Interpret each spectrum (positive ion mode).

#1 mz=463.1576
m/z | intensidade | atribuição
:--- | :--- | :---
101.1191 | 1 | 
121.0650 | 7 | C8H9O+
122.0683 | 1 | 
153.1255 | 1 | C8H18NaO+
163.0393 | 2 | C9H7O3+
205.0470 | 18 | C9H10NaO4+
217.8233 | 1 | 
233.8251 | 1 | 
266.0762 | 13 | C11H15NaO6+•
267.0827 | 1 | 
287.0549 | 2 | 
444.1398 | 1 | 
445.1599 | 1 | 
455.0863 | 1 | 
463.1575 | 100 | C21H28NaO10+ (precursor)
Interpretation: [M+Na]+ of C21H28O10; best candidate, uncertain: COc1cc(C(O)C(CO)Oc2c(OC)cc(C(O)C(O)CO)cc2OC)ccc1O. Retention 3.3 min.
Candidates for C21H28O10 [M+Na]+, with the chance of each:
  COc1cc(C(O)C(CO)Oc2c(OC)cc(C(O)C(O)CO)cc2OC)ccc1O 56%
  other 44%

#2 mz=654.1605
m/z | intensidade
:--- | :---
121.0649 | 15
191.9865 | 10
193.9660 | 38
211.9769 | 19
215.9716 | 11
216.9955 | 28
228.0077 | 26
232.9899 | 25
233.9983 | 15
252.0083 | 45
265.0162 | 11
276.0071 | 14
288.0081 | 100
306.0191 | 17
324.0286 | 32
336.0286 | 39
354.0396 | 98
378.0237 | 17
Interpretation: Fragments with one fitting formula: 121.0649 C8H9O+. Candidate ion formulas, none certain: C27H32N3O14S+ 0.27. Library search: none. Retention 3.3 min.

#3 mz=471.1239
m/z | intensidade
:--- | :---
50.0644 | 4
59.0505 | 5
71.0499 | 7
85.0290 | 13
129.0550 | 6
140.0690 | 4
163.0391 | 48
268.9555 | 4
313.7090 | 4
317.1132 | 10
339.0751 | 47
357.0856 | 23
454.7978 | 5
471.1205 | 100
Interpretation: Fragments with one fitting formula: 129.0550 C6H9O3+, 85.0290 C4H5O2+, 71.0499 C4H7O+. No confident formula. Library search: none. Retention 3.4 min.

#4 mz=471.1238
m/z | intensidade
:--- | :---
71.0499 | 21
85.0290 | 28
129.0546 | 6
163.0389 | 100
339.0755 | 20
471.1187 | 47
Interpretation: Fragments with one fitting formula: 85.0290 C4H5O2+, 71.0499 C4H7O+. Candidate ion formulas, none certain: C19H23N2O12+ 0.35. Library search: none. Retention 3.4 min.

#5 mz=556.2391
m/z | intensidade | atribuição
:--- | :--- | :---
131.0491 | 28 | C9H7O+
137.0598 | 100 | C8H9O2+
151.0757 | 20 | C9H11O2+
161.0594 | 32 | C10H9O2+
163.0392 | 8 | C9H7O3+
163.0755 | 47 | C10H11O2+
175.0754 | 25 | C11H11O2+
179.0707 | 16 | C10H11O3+
187.0752 | 22 | C12H11O2+
189.0914 | 24 | C12H13O2+
205.0854 | 8 | C12H13O3+
217.0855 | 10 | C13H13O3+
219.1021 | 19 | C13H15O3+
259.0944 | 8 | 
291.1014 | 13 | C19H15O3+
311.1282 | 25 | 
323.1282 | 15 | 
341.1396 | 28 | 
Interpretation: Likely COc1cc(C(O)C2COC(c3ccc(OC4OC(CO)C(O)C(O)C4O)c(OC)c3)C2CO)ccc1O or a close isomer (C26H34O12, [M+NH4]+). Retention 3.4 min.
Candidates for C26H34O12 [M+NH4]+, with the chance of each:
  olivil 4-O-glucopyranoside, COc1cc(CC2(O)COC(c3ccc(OC4OC(CO)C(O)C(O)C4O)c(OC)c3)C2CO)ccc1O 8%
  COc1cc(C(O)C2COC(c3ccc(OC4OC(CO)C(O)C(O)C4O)c(OC)c3)C2CO)ccc1O 8%
  Olivil 4'-O-glucoside, COc1cc(C2OCC(O)(Cc3ccc(OC4OC(CO)C(O)C(O)C4O)c(OC)c3)C2CO)ccc1O 6%
  COc1cc2c(cc1O)CC(O)(CO)C(CO)C2c1ccc(OC2OC(CO)C(O)C(O)C2O)c(OC)c1 5%
  Tanegoside (Not validated), COc1cc(C2OCC(C(OC3OC(CO)C(O)C(O)C3O)c3ccc(O)c(OC)c3)C2CO)ccc1O 4%
  other 69%

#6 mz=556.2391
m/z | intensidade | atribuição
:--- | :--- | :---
131.0492 | 34 | C9H7O+
137.0598 | 100 | C8H9O2+
151.0751 | 16 | C9H11O2+
161.0598 | 37 | C10H9O2+
163.0750 | 50 | C10H11O2+
175.0753 | 36 | C11H11O2+
179.0704 | 21 | C10H11O3+
187.0756 | 23 | C12H11O2+
189.0911 | 23 | C12H13O2+
205.0860 | 14 | C12H13O3+
217.0860 | 14 | C13H13O3+
219.1019 | 16 | C13H15O3+
291.1014 | 13 | C19H15O3+
311.1288 | 26 | 
323.1272 | 23 | 
334.7066 | 9 | 
334.7426 | 19 | 
341.1380 | 46 | 
Interpretation: [M+NH4]+ of C26H34O12; a weak lead is COc1cc(C(OC2OC(CO)C(O)C(O)C2O)C(CO)Oc2ccc(C=CCO)cc2OC)ccc1O or something close to it. Retention 3.4 min.

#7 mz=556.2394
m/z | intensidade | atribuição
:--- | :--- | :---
131.0493 | 42 | C9H7O+
137.0597 | 100 | C8H9O2+
151.0756 | 21 | C9H11O2+
161.0598 | 49 | C10H9O2+
163.0755 | 46 | C10H11O2+
175.0755 | 29 | C11H11O2+
179.0704 | 23 | C10H11O3+
187.0755 | 21 | C12H11O2+
189.0913 | 19 | C12H13O2+
217.0869 | 13 | C13H13O3+
219.1010 | 21 | C13H15O3+
279.1011 | 8 | C18H15O3+
291.1016 | 14 | C19H15O3+
311.1294 | 28 | 
323.1277 | 28 | 
334.6998 | 9 | 
334.7393 | 19 | 
341.1382 | 32 | 
Interpretation: [M+NH4]+ of C26H34O12; a weak lead is COc1cc(C(OC2OC(CO)C(O)C(O)C2O)C(CO)Oc2ccc(C=CCO)cc2OC)ccc1O or something close to it. Retention 3.4 min.
Candidates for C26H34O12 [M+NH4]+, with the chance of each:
  Citrusin A, COc1cc(C=CCO)ccc1OC(CO)C(O)c1ccc(OC2OC(CO)C(O)C(O)C2O)c(OC)c1 30%
  COc1ccc(C(OC2OC(CO)C(O)C(O)C2O)C(CO)Oc2ccc(C=CCO)cc2OC)cc1O 13%
  COc1cc(C(OC2OC(CO)C(O)C(O)C2O)C(CO)Oc2ccc(C=CCO)cc2OC)ccc1O 11%
  COc1cc(C(O)C(CO)Oc2ccc(C=CCOC3OC(CO)C(O)C(O)C3O)cc2OC)ccc1O 7%
  COc1cc(C(O)C(COC2OC(CO)C(O)C(O)C2O)Oc2ccc(C=CCO)cc2OC)ccc1O 7%
  other 32%

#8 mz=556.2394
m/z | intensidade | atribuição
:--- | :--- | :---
119.0496 | 8 | C8H7O+
131.0494 | 51 | C9H7O+
137.0598 | 100 | C8H9O2+
147.0439 | 8 | C9H7O2+
151.0753 | 18 | C9H11O2+
161.0597 | 49 | C10H9O2+
163.0754 | 54 | C10H11O2+
175.0752 | 31 | C11H11O2+
179.0706 | 22 | C10H11O3+
187.0751 | 24 | C12H11O2+
189.0910 | 22 | C12H13O2+
205.0868 | 15 | C12H13O3+
217.0860 | 11 | C13H13O3+
219.1007 | 25 | C13H15O3+
291.1014 | 10 | C19H15O3+
311.1276 | 26 | 
323.1270 | 20 | 
341.1382 | 39 | 
Interpretation: [M+NH4]+ of C26H34O12; a weak lead is COc1cc(C(OC2OC(CO)C(O)C(O)C2O)C(CO)Oc2ccc(C=CCO)cc2OC)ccc1O or something close to it. Retention 3.4 min.
Candidates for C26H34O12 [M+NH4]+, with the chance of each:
  Citrusin A, COc1cc(C=CCO)ccc1OC(CO)C(O)c1ccc(OC2OC(CO)C(O)C(O)C2O)c(OC)c1 30%
  COc1ccc(C(OC2OC(CO)C(O)C(O)C2O)C(CO)Oc2ccc(C=CCO)cc2OC)cc1O 13%
  COc1cc(C(OC2OC(CO)C(O)C(O)C2O)C(CO)Oc2ccc(C=CCO)cc2OC)ccc1O 11%
  COc1cc(C(O)C(CO)Oc2ccc(C=CCOC3OC(CO)C(O)C(O)C3O)cc2OC)ccc1O 7%
  COc1cc(C(O)C(COC2OC(CO)C(O)C(O)C2O)Oc2ccc(C=CCO)cc2OC)ccc1O 7%
  other 32%

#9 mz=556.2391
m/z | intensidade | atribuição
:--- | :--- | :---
119.0494 | 9 | C8H7O+
131.0494 | 52 | C9H7O+
137.0598 | 100 | C8H9O2+
140.0683 | 13 | 
151.0758 | 16 | C9H11O2+
161.0598 | 40 | C10H9O2+
163.0754 | 55 | C10H11O2+
175.0753 | 38 | C11H11O2+
179.0701 | 21 | C10H11O3+
187.0752 | 20 | C12H11O2+
189.0915 | 25 | C12H13O2+
205.0852 | 11 | C12H13O3+
217.0861 | 10 | C13H13O3+
219.1019 | 16 | C13H15O3+
291.1017 | 14 | C19H15O3+
311.1279 | 25 | 
323.1296 | 20 | 
341.1392 | 33 | 
Interpretation: [M+NH4]+ of C26H34O12; a weak lead is COc1cc(C(OC2OC(CO)C(O)C(O)C2O)C(CO)Oc2ccc(C=CCO)cc2OC)ccc1O or something close to it. Retention 3.5 min.
Candidates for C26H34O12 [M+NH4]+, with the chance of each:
  Citrusin A, COc1cc(C=CCO)ccc1OC(CO)C(O)c1ccc(OC2OC(CO)C(O)C(O)C2O)c(OC)c1 30%
  COc1ccc(C(OC2OC(CO)C(O)C(O)C2O)C(CO)Oc2ccc(C=CCO)cc2OC)cc1O 13%
  COc1cc(C(OC2OC(CO)C(O)C(O)C2O)C(CO)Oc2ccc(C=CCO)cc2OC)ccc1O 11%
  COc1cc(C(O)C(CO)Oc2ccc(C=CCOC3OC(CO)C(O)C(O)C3O)cc2OC)ccc1O 7%
  COc1cc(C(O)C(COC2OC(CO)C(O)C(O)C2O)Oc2ccc(C=CCO)cc2OC)ccc1O 7%
  other 32%

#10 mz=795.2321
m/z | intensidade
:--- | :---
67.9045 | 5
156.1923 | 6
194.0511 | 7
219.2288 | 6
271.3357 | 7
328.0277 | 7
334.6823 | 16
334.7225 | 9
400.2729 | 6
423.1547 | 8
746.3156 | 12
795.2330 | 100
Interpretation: Ion formula probably C34H44NaO20+. Another ion of the same compound would help confirm this. Retention 3.5 min.

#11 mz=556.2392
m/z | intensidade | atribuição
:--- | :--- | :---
85.0290 | 8 | C4H5O2+
131.0493 | 50 | C9H7O+
137.0596 | 100 | C8H9O2+
151.0751 | 19 | C9H11O2+
161.0597 | 53 | C10H9O2+
163.0754 | 57 | C10H11O2+
175.0758 | 33 | C11H11O2+
179.0702 | 23 | C10H11O3+
187.0751 | 27 | C12H11O2+
189.0912 | 26 | C12H13O2+
205.0859 | 16 | C12H13O3+
217.0863 | 9 | C13H13O3+
219.1020 | 17 | C13H15O3+
291.1015 | 13 | C19H15O3+
311.1272 | 28 | 
323.1282 | 23 | 
325.1431 | 6 | 
341.1377 | 35 | 
Interpretation: [M+NH4]+ of C26H34O12; a weak lead is COc1cc(C(OC2OC(CO)C(O)C(O)C2O)C(CO)Oc2ccc(C=CCO)cc2OC)ccc1O or something close to it. Retention 3.5 min.
Candidates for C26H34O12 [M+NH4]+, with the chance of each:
  Citrusin A, COc1cc(C=CCO)ccc1OC(CO)C(O)c1ccc(OC2OC(CO)C(O)C(O)C2O)c(OC)c1 30%
  COc1ccc(C(OC2OC(CO)C(O)C(O)C2O)C(CO)Oc2ccc(C=CCO)cc2OC)cc1O 13%
  COc1cc(C(OC2OC(CO)C(O)C(O)C2O)C(CO)Oc2ccc(C=CCO)cc2OC)ccc1O 11%
  COc1cc(C(O)C(CO)Oc2ccc(C=CCOC3OC(CO)C(O)C(O)C3O)cc2OC)ccc1O 7%
  COc1cc(C(O)C(COC2OC(CO)C(O)C(O)C2O)Oc2ccc(C=CCO)cc2OC)ccc1O 7%
  other 32%

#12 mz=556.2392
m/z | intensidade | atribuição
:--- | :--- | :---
131.0494 | 45 | C9H7O+
137.0598 | 100 | C8H9O2+
151.0752 | 16 | C9H11O2+
161.0600 | 50 | C10H9O2+
163.0756 | 56 | C10H11O2+
175.0751 | 32 | C11H11O2+
179.0706 | 27 | C10H11O3+
187.0750 | 23 | C12H11O2+
189.0910 | 34 | C12H13O2+
205.0855 | 10 | C12H13O3+
217.0858 | 14 | C13H13O3+
219.1019 | 17 | C13H15O3+
279.1020 | 10 | C18H15O3+
291.1019 | 11 | C19H15O3+
309.1123 | 9 | 
311.1275 | 33 | 
323.1278 | 35 | 
341.1380 | 39 | 
Interpretation: [M+NH4]+ of C26H34O12; a weak lead is COc1cc(C(OC2OC(CO)C(O)C(O)C2O)C(CO)Oc2ccc(C=CCO)cc2OC)ccc1O or something close to it. Retention 3.5 min.
Candidates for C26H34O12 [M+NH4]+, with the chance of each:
  Citrusin A, COc1cc(C=CCO)ccc1OC(CO)C(O)c1ccc(OC2OC(CO)C(O)C(O)C2O)c(OC)c1 30%
  COc1ccc(C(OC2OC(CO)C(O)C(O)C2O)C(CO)Oc2ccc(C=CCO)cc2OC)cc1O 13%
  COc1cc(C(OC2OC(CO)C(O)C(O)C2O)C(CO)Oc2ccc(C=CCO)cc2OC)ccc1O 11%
  COc1cc(C(O)C(CO)Oc2ccc(C=CCOC3OC(CO)C(O)C(O)C3O)cc2OC)ccc1O 7%
  COc1cc(C(O)C(COC2OC(CO)C(O)C(O)C2O)Oc2ccc(C=CCO)cc2OC)ccc1O 7%
  other 32%

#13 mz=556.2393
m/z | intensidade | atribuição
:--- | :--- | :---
131.0493 | 40 | C9H7O+
137.0598 | 100 | C8H9O2+
151.0756 | 18 | C9H11O2+
153.0553 | 7 | C8H9O3+
161.0602 | 42 | C10H9O2+
163.0755 | 51 | C10H11O2+
175.0753 | 31 | C11H11O2+
179.0707 | 21 | C10H11O3+
187.0753 | 24 | C12H11O2+
189.0908 | 20 | C12H13O2+
205.0863 | 12 | C12H13O3+
217.0858 | 11 | C13H13O3+
219.1018 | 12 | C13H15O3+
291.1028 | 8 | C19H15O3+
309.1114 | 6 | 
311.1282 | 32 | 
323.1277 | 19 | 
341.1396 | 22 | 
Interpretation: [M+NH4]+ of C26H34O12; a weak lead is COc1cc(C(OC2OC(CO)C(O)C(O)C2O)C(CO)Oc2ccc(C=CCO)cc2OC)ccc1O or something close to it. Retention 3.5 min.
Candidates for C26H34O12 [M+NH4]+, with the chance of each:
  Citrusin A, COc1cc(C=CCO)ccc1OC(CO)C(O)c1ccc(OC2OC(CO)C(O)C(O)C2O)c(OC)c1 30%
  COc1ccc(C(OC2OC(CO)C(O)C(O)C2O)C(CO)Oc2ccc(C=CCO)cc2OC)cc1O 13%
  COc1cc(C(OC2OC(CO)C(O)C(O)C2O)C(CO)Oc2ccc(C=CCO)cc2OC)ccc1O 11%
  COc1cc(C(O)C(CO)Oc2ccc(C=CCOC3OC(CO)C(O)C(O)C3O)cc2OC)ccc1O 7%
  COc1cc(C(O)C(COC2OC(CO)C(O)C(O)C2O)Oc2ccc(C=CCO)cc2OC)ccc1O 7%
  other 32%

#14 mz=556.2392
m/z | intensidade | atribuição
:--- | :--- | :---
119.0496 | 10 | C8H7O+
131.0493 | 59 | C9H7O+
137.0598 | 100 | C8H9O2+
151.0754 | 18 | C9H11O2+
161.0597 | 60 | C10H9O2+
163.0754 | 61 | C10H11O2+
175.0754 | 33 | C11H11O2+
179.0705 | 24 | C10H11O3+
187.0757 | 18 | C12H11O2+
189.0911 | 25 | C12H13O2+
205.0863 | 17 | C12H13O3+
217.0856 | 12 | C13H13O3+
219.1017 | 16 | C13H15O3+
291.1018 | 13 | C19H15O3+
309.1127 | 14 | 
311.1270 | 31 | 
323.1279 | 30 | 
341.1391 | 35 | 
Interpretation: [M+NH4]+ of C26H34O12; a weak lead is COc1cc(C(OC2OC(CO)C(O)C(O)C2O)C(CO)Oc2ccc(C=CCO)cc2OC)ccc1O or something close to it. Retention 3.5 min.
Candidates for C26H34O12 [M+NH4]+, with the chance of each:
  Citrusin A, COc1cc(C=CCO)ccc1OC(CO)C(O)c1ccc(OC2OC(CO)C(O)C(O)C2O)c(OC)c1 30%
  COc1ccc(C(OC2OC(CO)C(O)C(O)C2O)C(CO)Oc2ccc(C=CCO)cc2OC)cc1O 13%
  COc1cc(C(OC2OC(CO)C(O)C(O)C2O)C(CO)Oc2ccc(C=CCO)cc2OC)ccc1O 11%
  COc1cc(C(O)C(CO)Oc2ccc(C=CCOC3OC(CO)C(O)C(O)C3O)cc2OC)ccc1O 7%
  COc1cc(C(O)C(COC2OC(CO)C(O)C(O)C2O)Oc2ccc(C=CCO)cc2OC)ccc1O 7%
  other 32%

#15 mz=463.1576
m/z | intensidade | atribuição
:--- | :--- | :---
53.9433 | 1 | 
145.9783 | 1 | 
205.0475 | 17 | C9H10NaO4+
266.0764 | 13 | C11H15NaO6+•
267.0838 | 1 | C11H16NaO6+
287.0554 | 2 | 
389.0541 | 1 | 
415.1364 | 1 | C20H24NaO8+ (CH4O2 lost)
463.1575 | 100 | C21H28NaO10+ (precursor)
Interpretation: [M+Na]+ of C21H28O10; best candidate, uncertain: COc1cc(C(O)C(CO)Oc2c(OC)cc(C(O)C(O)CO)cc2OC)ccc1O. Retention 3.5 min.
Candidates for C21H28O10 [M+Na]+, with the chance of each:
  COc1cc(C(O)C(CO)Oc2c(OC)cc(C(O)C(O)CO)cc2OC)ccc1O 60%
  other 40%

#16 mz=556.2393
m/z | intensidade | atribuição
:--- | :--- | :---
119.0495 | 11 | C8H7O+
131.0494 | 45 | C9H7O+
137.0599 | 100 | C8H9O2+
151.0752 | 17 | C9H11O2+
161.0597 | 61 | C10H9O2+
163.0754 | 56 | C10H11O2+
175.0756 | 38 | C11H11O2+
179.0701 | 22 | C10H11O3+
187.0756 | 28 | C12H11O2+
189.0909 | 27 | C12H13O2+
205.0862 | 15 | C12H13O3+
217.0861 | 10 | C13H13O3+
219.1018 | 8 | C13H15O3+
279.1016 | 9 | C18H15O3+
291.1010 | 11 | C19H15O3+
311.1282 | 36 | 
323.1277 | 21 | 
341.1377 | 35 | 
Interpretation: [M+NH4]+ of C26H34O12; a weak lead is COc1cc(C(OC2OC(CO)C(O)C(O)C2O)C(CO)Oc2ccc(C=CCO)cc2OC)ccc1O or something close to it. Retention 3.5 min.
Candidates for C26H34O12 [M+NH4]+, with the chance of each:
  Citrusin A, COc1cc(C=CCO)ccc1OC(CO)C(O)c1ccc(OC2OC(CO)C(O)C(O)C2O)c(OC)c1 30%
  COc1ccc(C(OC2OC(CO)C(O)C(O)C2O)C(CO)Oc2ccc(C=CCO)cc2OC)cc1O 13%
  COc1cc(C(OC2OC(CO)C(O)C(O)C2O)C(CO)Oc2ccc(C=CCO)cc2OC)ccc1O 11%
  COc1cc(C(O)C(CO)Oc2ccc(C=CCOC3OC(CO)C(O)C(O)C3O)cc2OC)ccc1O 7%
  COc1cc(C(O)C(COC2OC(CO)C(O)C(O)C2O)Oc2ccc(C=CCO)cc2OC)ccc1O 7%
  other 32%

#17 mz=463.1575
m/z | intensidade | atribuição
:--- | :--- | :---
64.0351 | 1 | 
148.9116 | 1 | 
199.0036 | 1 | 
205.0473 | 19 | C9H10NaO4+
213.2631 | 1 | 
266.0760 | 12 | C11H15NaO6+•
267.0834 | 2 | C11H16NaO6+
279.0845 | 1 | C12H16NaO6+
287.0553 | 2 | 
415.1351 | 1 | C20H24NaO8+ (CH4O2 lost)
463.1575 | 100 | C21H28NaO10+ (precursor)
Interpretation: [M+Na]+ of C21H28O10; best candidate, uncertain: COc1cc(C(O)C(CO)Oc2c(OC)cc(C(O)C(O)CO)cc2OC)ccc1O. Retention 3.5 min.
Candidates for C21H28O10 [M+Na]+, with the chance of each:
  COc1cc(C(O)C(CO)Oc2c(OC)cc(C(O)C(O)CO)cc2OC)ccc1O 60%
  other 40%

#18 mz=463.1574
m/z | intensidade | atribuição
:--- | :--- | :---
205.0472 | 18 | C9H10NaO4+
266.0761 | 13 | C11H15NaO6+•
267.0844 | 2 | C11H16NaO6+
415.1349 | 1 | C20H24NaO8+ (CH4O2 lost)
463.1575 | 100 | C21H28NaO10+ (precursor)
Interpretation: [M+Na]+ of C21H28O10; best candidate, uncertain: COc1cc(C(O)C(CO)Oc2c(OC)cc(C(O)C(O)CO)cc2OC)ccc1O. Retention 3.6 min.
Candidates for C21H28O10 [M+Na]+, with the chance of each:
  COc1cc(C(O)C(CO)Oc2c(OC)cc(C(O)C(O)CO)cc2OC)ccc1O 61%
  other 39%

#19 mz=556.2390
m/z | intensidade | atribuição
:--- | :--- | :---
119.0495 | 9 | C8H7O+
131.0493 | 52 | C9H7O+
137.0598 | 100 | C8H9O2+
140.0683 | 22 | 
151.0754 | 15 | C9H11O2+
161.0597 | 50 | C10H9O2+
163.0754 | 67 | C10H11O2+
175.0756 | 46 | C11H11O2+
179.0701 | 27 | C10H11O3+
187.0754 | 31 | C12H11O2+
189.0910 | 40 | C12H13O2+
205.0861 | 18 | C12H13O3+
217.0855 | 18 | C13H13O3+
219.1015 | 11 | C13H15O3+
291.1017 | 18 | C19H15O3+
311.1276 | 37 | 
323.1284 | 23 | 
341.1385 | 49 | 
Interpretation: [M+NH4]+ of C26H34O12; a weak lead is COc1cc(C(OC2OC(CO)C(O)C(O)C2O)C(CO)Oc2ccc(C=CCO)cc2OC)ccc1O or something close to it. Retention 3.6 min.
Candidates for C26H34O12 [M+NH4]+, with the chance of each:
  Citrusin A, COc1cc(C=CCO)ccc1OC(CO)C(O)c1ccc(OC2OC(CO)C(O)C(O)C2O)c(OC)c1 30%
  COc1ccc(C(OC2OC(CO)C(O)C(O)C2O)C(CO)Oc2ccc(C=CCO)cc2OC)cc1O 13%
  COc1cc(C(OC2OC(CO)C(O)C(O)C2O)C(CO)Oc2ccc(C=CCO)cc2OC)ccc1O 11%
  COc1cc(C(O)C(CO)Oc2ccc(C=CCOC3OC(CO)C(O)C(O)C3O)cc2OC)ccc1O 7%
  COc1cc(C(O)C(COC2OC(CO)C(O)C(O)C2O)Oc2ccc(C=CCO)cc2OC)ccc1O 7%
  other 32%

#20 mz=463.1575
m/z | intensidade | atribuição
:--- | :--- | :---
205.0472 | 15 | C9H10NaO4+
266.0763 | 13 | C11H15NaO6+•
267.0845 | 2 | C11H16NaO6+
279.0841 | 1 | 
287.0552 | 1 | 
415.1358 | 1 | C20H24NaO8+ (CH4O2 lost)
421.0577 | 1 | 
426.4380 | 1 | 
433.1478 | 1 | 
445.1553 | 1 | 
463.1578 | 100 | C21H28NaO10+ (precursor)
Interpretation: [M+Na]+ of C21H28O10; best candidate, uncertain: COc1cc(C(O)C(CO)Oc2c(OC)cc(C(O)C(O)CO)cc2OC)ccc1O. Retention 3.6 min.
Candidates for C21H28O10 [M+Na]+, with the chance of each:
  COc1cc(C(O)C(CO)Oc2c(OC)cc(C(O)C(O)CO)cc2OC)ccc1O 60%
  other 40%

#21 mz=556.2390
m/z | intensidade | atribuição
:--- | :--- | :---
85.0288 | 15 | C4H5O2+
119.0494 | 16 | C8H7O+
131.0493 | 91 | C9H7O+
137.0599 | 100 | C8H9O2+
151.0754 | 23 | C9H11O2+
161.0598 | 98 | C10H9O2+
163.0753 | 86 | C10H11O2+
175.0753 | 46 | C11H11O2+
179.0707 | 42 | C10H11O3+
187.0752 | 40 | C12H11O2+
189.0912 | 17 | C12H13O2+
205.0859 | 26 | C12H13O3+
217.0855 | 17 | C13H13O3+
291.1019 | 16 | C19H15O3+
309.1118 | 13 | 
311.1278 | 38 | 
323.1269 | 27 | 
341.1379 | 42 | 
Interpretation: [M+NH4]+ of C26H34O12; a weak lead is COc1cc(C(OC2OC(CO)C(O)C(O)C2O)C(CO)Oc2ccc(C=CCO)cc2OC)ccc1O or something close to it. Retention 3.6 min.
Candidates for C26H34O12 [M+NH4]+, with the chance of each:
  Citrusin A, COc1cc(C=CCO)ccc1OC(CO)C(O)c1ccc(OC2OC(CO)C(O)C(O)C2O)c(OC)c1 30%
  COc1ccc(C(OC2OC(CO)C(O)C(O)C2O)C(CO)Oc2ccc(C=CCO)cc2OC)cc1O 13%
  COc1cc(C(OC2OC(CO)C(O)C(O)C2O)C(CO)Oc2ccc(C=CCO)cc2OC)ccc1O 11%
  COc1cc(C(O)C(CO)Oc2ccc(C=CCOC3OC(CO)C(O)C(O)C3O)cc2OC)ccc1O 7%
  COc1cc(C(O)C(COC2OC(CO)C(O)C(O)C2O)Oc2ccc(C=CCO)cc2OC)ccc1O 7%
  other 32%

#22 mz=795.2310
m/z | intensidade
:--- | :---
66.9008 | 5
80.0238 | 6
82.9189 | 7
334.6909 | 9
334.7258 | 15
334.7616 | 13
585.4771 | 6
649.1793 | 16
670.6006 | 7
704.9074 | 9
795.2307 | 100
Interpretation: Ion formula probably C34H44NaO20+. Retention 3.6 min.

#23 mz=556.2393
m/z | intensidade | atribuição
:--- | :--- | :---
131.0491 | 79 | C9H7O+
137.0597 | 95 | C8H9O2+
147.0440 | 10 | C9H7O2+
151.0756 | 14 | C9H11O2+
161.0598 | 75 | C10H9O2+
163.0754 | 100 | C10H11O2+
175.0754 | 47 | C11H11O2+
179.0701 | 48 | C10H11O3+
187.0753 | 36 | C12H11O2+
189.0904 | 11 | C12H13O2+
205.0860 | 26 | C12H13O3+
217.0869 | 13 | C13H13O3+
235.0966 | 11 | C13H15O4+
291.1014 | 16 | C19H15O3+
309.1122 | 10 | 
311.1273 | 48 | 
323.1299 | 28 | 
341.1387 | 49 | 
Interpretation: [M+NH4]+ of C26H34O12; a weak lead is COc1cc(C(OC2OC(CO)C(O)C(O)C2O)C(CO)Oc2ccc(C=CCO)cc2OC)ccc1O or something close to it. Retention 3.6 min.
Candidates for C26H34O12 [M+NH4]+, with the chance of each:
  Citrusin A, COc1cc(C=CCO)ccc1OC(CO)C(O)c1ccc(OC2OC(CO)C(O)C(O)C2O)c(OC)c1 30%
  COc1ccc(C(OC2OC(CO)C(O)C(O)C2O)C(CO)Oc2ccc(C=CCO)cc2OC)cc1O 13%
  COc1cc(C(OC2OC(CO)C(O)C(O)C2O)C(CO)Oc2ccc(C=CCO)cc2OC)ccc1O 11%
  COc1cc(C(O)C(CO)Oc2ccc(C=CCOC3OC(CO)C(O)C(O)C3O)cc2OC)ccc1O 7%
  COc1cc(C(O)C(COC2OC(CO)C(O)C(O)C2O)Oc2ccc(C=CCO)cc2OC)ccc1O 7%
  other 32%

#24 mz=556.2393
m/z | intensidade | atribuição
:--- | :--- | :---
119.0495 | 12 | C8H7O+
131.0492 | 76 | C9H7O+
137.0598 | 100 | C8H9O2+
147.0443 | 9 | C9H7O2+
151.0755 | 25 | C9H11O2+
161.0600 | 61 | C10H9O2+
163.0754 | 78 | C10H11O2+
175.0755 | 66 | C11H11O2+
179.0703 | 30 | C10H11O3+
187.0754 | 33 | C12H11O2+
189.0906 | 16 | C12H13O2+
205.0866 | 26 | C12H13O3+
217.0861 | 18 | C13H13O3+
235.0963 | 11 | C13H15O4+
291.1018 | 24 | C19H15O3+
311.1274 | 42 | 
323.1273 | 41 | 
341.1382 | 50 | 
Interpretation: [M+NH4]+ of C26H34O12; a weak lead is COc1cc(C(OC2OC(CO)C(O)C(O)C2O)C(CO)Oc2ccc(C=CCO)cc2OC)ccc1O or something close to it. Retention 3.7 min.
Candidates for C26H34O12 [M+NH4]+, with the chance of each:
  Citrusin A, COc1cc(C=CCO)ccc1OC(CO)C(O)c1ccc(OC2OC(CO)C(O)C(O)C2O)c(OC)c1 30%
  COc1ccc(C(OC2OC(CO)C(O)C(O)C2O)C(CO)Oc2ccc(C=CCO)cc2OC)cc1O 13%
  COc1cc(C(OC2OC(CO)C(O)C(O)C2O)C(CO)Oc2ccc(C=CCO)cc2OC)ccc1O 11%
  COc1cc(C(O)C(CO)Oc2ccc(C=CCOC3OC(CO)C(O)C(O)C3O)cc2OC)ccc1O 7%
  COc1cc(C(O)C(COC2OC(CO)C(O)C(O)C2O)Oc2ccc(C=CCO)cc2OC)ccc1O 7%
  other 32%

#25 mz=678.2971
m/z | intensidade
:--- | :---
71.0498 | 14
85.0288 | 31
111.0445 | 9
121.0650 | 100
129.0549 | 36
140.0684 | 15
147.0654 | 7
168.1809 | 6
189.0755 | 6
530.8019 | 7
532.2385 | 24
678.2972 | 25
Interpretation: Losses from the precursor: C6H10O4 to 532.2385. Candidate ion formulas, none certain: C30H48NO16+ 0.79. Top candidate: [M+NH4]+ of C30H44O16. Assuming C30H48NO16+: assigned ions: 532.2385 C24H38NO12+, 189.0755 C8H13O5+, 147.0654 C6H11O4+, 129.0549 C6H9O3+, 121.0650 C8H9O+, 111.0445 C6H7O2+, 85.0288 C4H5O2+, 71.0498 C4H7O+. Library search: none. Retention 3.7 min.

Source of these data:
Species: Forsythia
Instrument: Orbitrap Fusion
Sample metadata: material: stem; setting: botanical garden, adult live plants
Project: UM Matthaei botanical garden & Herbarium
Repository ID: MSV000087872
